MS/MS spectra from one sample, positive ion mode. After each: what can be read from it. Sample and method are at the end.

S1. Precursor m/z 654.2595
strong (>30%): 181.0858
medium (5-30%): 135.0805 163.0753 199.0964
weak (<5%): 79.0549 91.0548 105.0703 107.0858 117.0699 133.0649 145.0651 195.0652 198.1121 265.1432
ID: Ion C27H44NO17+, likely [M+NH4]+ of C27H40O17; structure open. Estimated probability 0.86. Retention 4.7 min.
Peak formulas, by exact mass: m/z 107.0858 C8H11+; m/z 117.0699 C9H9+; m/z 135.0805 C9H11O+; m/z 163.0753 C10H11O2+; m/z 181.0858 C10H13O3+; m/z 199.0964 C10H15O4+

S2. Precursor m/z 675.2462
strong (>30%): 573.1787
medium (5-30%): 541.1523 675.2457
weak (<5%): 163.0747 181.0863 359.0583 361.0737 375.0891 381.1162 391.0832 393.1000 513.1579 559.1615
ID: Best ion formula, uncertain: C28H44NaO17+. Estimated probability 0.61. Retention 4.8 min.
Peak formulas, by exact mass: m/z 573.1787 C23H34NaO15+ loss of C5H10O2; m/z 675.2457 C28H44NaO17+ precursor

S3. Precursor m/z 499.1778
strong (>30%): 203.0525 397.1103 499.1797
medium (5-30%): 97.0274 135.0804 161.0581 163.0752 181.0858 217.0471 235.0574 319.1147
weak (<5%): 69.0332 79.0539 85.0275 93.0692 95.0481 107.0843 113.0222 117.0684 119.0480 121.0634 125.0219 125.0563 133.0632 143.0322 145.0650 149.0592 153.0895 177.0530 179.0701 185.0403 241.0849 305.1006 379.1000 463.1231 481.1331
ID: Ion C21H32NaO12+, likely [M+Na]+ of C21H32O12; structure open. Retention 4.6 min.

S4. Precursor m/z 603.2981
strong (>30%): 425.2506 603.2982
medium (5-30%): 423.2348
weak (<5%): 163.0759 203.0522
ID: Ion C27H48NaO13+, likely [M+Na]+ of C27H48O13; structure open. Retention 4.6 min.

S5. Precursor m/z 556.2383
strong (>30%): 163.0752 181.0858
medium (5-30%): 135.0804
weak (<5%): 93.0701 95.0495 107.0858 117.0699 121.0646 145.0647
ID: Ion C26H38NO12+, likely [M+NH4]+ of C26H34O12; structure open. Estimated probability 0.73. Retention 4.8 min.
Peak formulas, by exact mass: m/z 135.0804 C9H11O+; m/z 163.0752 C10H11O2+; m/z 181.0858 C10H13O3+

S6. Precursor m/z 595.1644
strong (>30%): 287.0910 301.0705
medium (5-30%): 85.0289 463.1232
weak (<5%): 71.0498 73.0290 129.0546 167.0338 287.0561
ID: The ion is C27H31O15+. Retention 4.8 min.

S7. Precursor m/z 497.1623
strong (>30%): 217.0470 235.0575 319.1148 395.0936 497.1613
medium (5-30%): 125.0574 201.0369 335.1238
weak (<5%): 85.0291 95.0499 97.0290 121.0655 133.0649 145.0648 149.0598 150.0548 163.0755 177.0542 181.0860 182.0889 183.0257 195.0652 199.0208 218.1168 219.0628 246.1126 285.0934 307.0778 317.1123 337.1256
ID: Ion C21H30NaO12+, likely [M+Na]+ of C21H30O12; structure open. Retention 4.8 min.

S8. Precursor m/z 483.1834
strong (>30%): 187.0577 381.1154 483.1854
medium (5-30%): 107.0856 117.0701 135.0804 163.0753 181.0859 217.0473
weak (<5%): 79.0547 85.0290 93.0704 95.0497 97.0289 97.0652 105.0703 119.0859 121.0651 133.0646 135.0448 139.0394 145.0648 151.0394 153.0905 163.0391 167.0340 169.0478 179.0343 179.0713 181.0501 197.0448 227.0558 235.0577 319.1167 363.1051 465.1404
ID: Ion C21H32NaO11+, likely [M+Na]+ of C21H32O11; structure open. Estimated probability 0.95. Retention 4.7 min.
Peak formulas, by exact mass: m/z 107.0856 C8H11+; m/z 117.0701 C9H9+; m/z 135.0804 C9H11O+; m/z 163.0753 C10H11O2+; m/z 181.0859 C10H13O3+; m/z 187.0577 C6H12NaO5+; m/z 217.0473 C10H10NaO4+; m/z 235.0577 C10H12NaO5+; m/z 483.1854 C21H32NaO11+ precursor

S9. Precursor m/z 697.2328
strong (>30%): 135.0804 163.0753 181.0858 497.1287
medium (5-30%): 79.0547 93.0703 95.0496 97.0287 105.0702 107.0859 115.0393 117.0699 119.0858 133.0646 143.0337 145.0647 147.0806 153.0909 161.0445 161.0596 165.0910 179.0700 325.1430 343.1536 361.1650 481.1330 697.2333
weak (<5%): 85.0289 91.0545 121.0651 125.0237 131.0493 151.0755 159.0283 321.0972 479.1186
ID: Best ion formula, uncertain: C32H41O17+. Estimated probability 0.78. Retention 4.7 min.
Peak formulas, by exact mass: m/z 79.0547 C6H7+; m/z 85.0289 C4H5O2+; m/z 91.0545 C7H7+; m/z 93.0703 C7H9+; m/z 95.0496 C6H7O+; m/z 97.0287 C5H5O2+; m/z 105.0702 C8H9+; m/z 107.0859 C8H11+; m/z 115.0393 C5H7O3+; m/z 117.0699 C9H9+; m/z 119.0858 C9H11+; m/z 125.0237 C6H5O3+; m/z 131.0493 C9H7O+; m/z 133.0646 C9H9O+; m/z 135.0804 C9H11O+; m/z 143.0337 C6H7O4+; m/z 145.0647 C10H9O+; m/z 147.0806 C10H11O+; m/z 153.0909 C9H13O2+; m/z 161.0445 C6H9O5+; m/z 161.0596 C10H9O2+; m/z 163.0753 C10H11O2+; m/z 165.0910 C10H13O2+; m/z 179.0700 C10H11O3+; m/z 181.0858 C10H13O3+; m/z 321.0972 C16H17O7+; m/z 361.1650 C20H25O6+; m/z 479.1186 C22H23O12+; m/z 497.1287 C22H25O13+; m/z 697.2333 C32H41O17+ precursor

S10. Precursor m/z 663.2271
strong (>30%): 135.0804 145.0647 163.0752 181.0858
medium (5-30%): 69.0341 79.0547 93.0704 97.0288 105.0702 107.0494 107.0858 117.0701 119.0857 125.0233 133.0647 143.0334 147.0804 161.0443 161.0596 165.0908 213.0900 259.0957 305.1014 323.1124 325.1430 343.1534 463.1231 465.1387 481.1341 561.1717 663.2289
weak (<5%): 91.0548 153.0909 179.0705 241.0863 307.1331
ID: Best ion formula, uncertain: C32H39O15+. Another ion of the same compound would help confirm this. Estimated probability 0.75. Retention 4.6 min.
Peak formulas, by exact mass: m/z 69.0341 C4H5O+; m/z 79.0547 C6H7+; m/z 91.0548 C7H7+; m/z 93.0704 C7H9+; m/z 97.0288 C5H5O2+; m/z 105.0702 C8H9+; m/z 107.0494 C7H7O+; m/z 107.0858 C8H11+; m/z 117.0701 C9H9+; m/z 119.0857 C9H11+; m/z 125.0233 C6H5O3+; m/z 133.0647 C9H9O+; m/z 135.0804 C9H11O+; m/z 145.0647 C10H9O+; m/z 147.0804 C10H11O+; m/z 153.0909 C9H13O2+; m/z 161.0443 C6H9O5+; m/z 161.0596 C10H9O2+; m/z 163.0752 C10H11O2+; m/z 165.0908 C10H13O2+; m/z 179.0705 C10H11O3+; m/z 181.0858 C10H13O3+; m/z 241.0863 C15H13O3+; m/z 307.1331 C20H19O3+; m/z 323.1124 C16H19O7+; m/z 481.1341 C22H25O12+ loss of C10H14O3; m/z 663.2289 C32H39O15+ precursor

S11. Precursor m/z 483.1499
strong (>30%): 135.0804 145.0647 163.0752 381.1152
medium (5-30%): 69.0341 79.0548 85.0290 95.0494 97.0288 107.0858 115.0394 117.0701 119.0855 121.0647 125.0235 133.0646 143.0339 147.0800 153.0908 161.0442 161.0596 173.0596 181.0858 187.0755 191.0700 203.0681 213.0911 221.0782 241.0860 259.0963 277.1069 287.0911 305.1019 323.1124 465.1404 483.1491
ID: Best ion formula, uncertain: C22H27O12+. Possibly formed in the source. Estimated probability 0.76. Retention 4.6 min.
Peak formulas, by exact mass: m/z 69.0341 C4H5O+; m/z 79.0548 C6H7+; m/z 85.0290 C4H5O2+; m/z 95.0494 C6H7O+; m/z 97.0288 C5H5O2+; m/z 107.0858 C8H11+; m/z 115.0394 C5H7O3+; m/z 117.0701 C9H9+; m/z 119.0855 C9H11+; m/z 121.0647 C8H9O+; m/z 125.0235 C6H5O3+; m/z 133.0646 C9H9O+; m/z 135.0804 C9H11O+; m/z 143.0339 C6H7O4+; m/z 145.0647 C10H9O+; m/z 147.0800 C10H11O+; m/z 153.0908 C9H13O2+; m/z 161.0442 C6H9O5+; m/z 161.0596 C10H9O2+; m/z 163.0752 C10H11O2+; m/z 173.0596 C11H9O2+; m/z 181.0858 C10H13O3+; m/z 187.0755 C12H11O2+; m/z 213.0911 C14H13O2+; m/z 241.0860 C15H13O3+; m/z 305.1019 C16H17O6+ loss of C6H10O6; m/z 323.1124 C16H19O7+ loss of C6H8O5; m/z 465.1404 C22H25O11+ loss of H2O; m/z 483.1491 C22H27O12+ precursor

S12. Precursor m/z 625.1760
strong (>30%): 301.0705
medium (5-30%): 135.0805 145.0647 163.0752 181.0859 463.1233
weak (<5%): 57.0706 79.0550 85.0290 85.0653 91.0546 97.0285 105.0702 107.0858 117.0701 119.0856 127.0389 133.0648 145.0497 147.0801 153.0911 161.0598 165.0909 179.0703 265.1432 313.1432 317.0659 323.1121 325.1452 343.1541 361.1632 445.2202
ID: The ion is C28H33O16+. Retention 4.6 min.

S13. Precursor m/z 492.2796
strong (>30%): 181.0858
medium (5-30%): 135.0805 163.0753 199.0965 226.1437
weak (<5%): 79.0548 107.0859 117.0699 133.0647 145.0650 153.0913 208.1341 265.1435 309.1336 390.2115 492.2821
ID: Best ion formula, uncertain: C23H42NO10+. Estimated probability 0.64. Retention 4.7 min.
Peak formulas, by exact mass: m/z 135.0805 C9H11O+; m/z 163.0753 C10H11O2+; m/z 181.0858 C10H13O3+; m/z 199.0965 C10H15O4+; m/z 226.1437 C12H20NO3+; m/z 265.1435 C15H21O4+; m/z 492.2821 C23H42NO10+ precursor

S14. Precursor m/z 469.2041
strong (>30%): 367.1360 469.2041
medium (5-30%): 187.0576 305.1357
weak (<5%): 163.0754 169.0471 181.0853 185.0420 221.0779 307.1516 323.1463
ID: Ion C21H34NaO10+, likely [M+Na]+ of C21H34O10; structure open. Retention 4.8 min.

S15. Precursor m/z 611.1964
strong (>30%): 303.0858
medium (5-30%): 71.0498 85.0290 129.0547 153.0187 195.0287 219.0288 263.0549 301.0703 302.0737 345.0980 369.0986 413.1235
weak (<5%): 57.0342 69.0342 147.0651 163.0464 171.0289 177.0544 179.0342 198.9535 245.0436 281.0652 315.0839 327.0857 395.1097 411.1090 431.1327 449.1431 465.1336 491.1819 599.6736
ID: The ion is C28H35O15+. Retention 4.8 min.

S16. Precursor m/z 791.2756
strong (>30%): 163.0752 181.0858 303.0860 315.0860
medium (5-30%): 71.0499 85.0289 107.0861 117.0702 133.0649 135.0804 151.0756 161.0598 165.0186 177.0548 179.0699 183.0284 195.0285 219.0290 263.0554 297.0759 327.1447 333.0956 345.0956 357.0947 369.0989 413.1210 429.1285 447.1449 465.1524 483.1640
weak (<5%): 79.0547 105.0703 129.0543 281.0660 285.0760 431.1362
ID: By mass alone: 117.0702 C9H9+, 107.0861 C8H11+, 85.0289 C4H5O2+, 71.0499 C4H7O+. Retention 4.8 min.

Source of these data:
Species: Valeriana officinalis
MS platform: Orbitrap Fusion
Study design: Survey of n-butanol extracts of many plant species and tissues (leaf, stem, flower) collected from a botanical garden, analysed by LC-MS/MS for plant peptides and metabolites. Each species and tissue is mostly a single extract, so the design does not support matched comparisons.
Material: leaf
Setting: botanical garden, adult live plants
Data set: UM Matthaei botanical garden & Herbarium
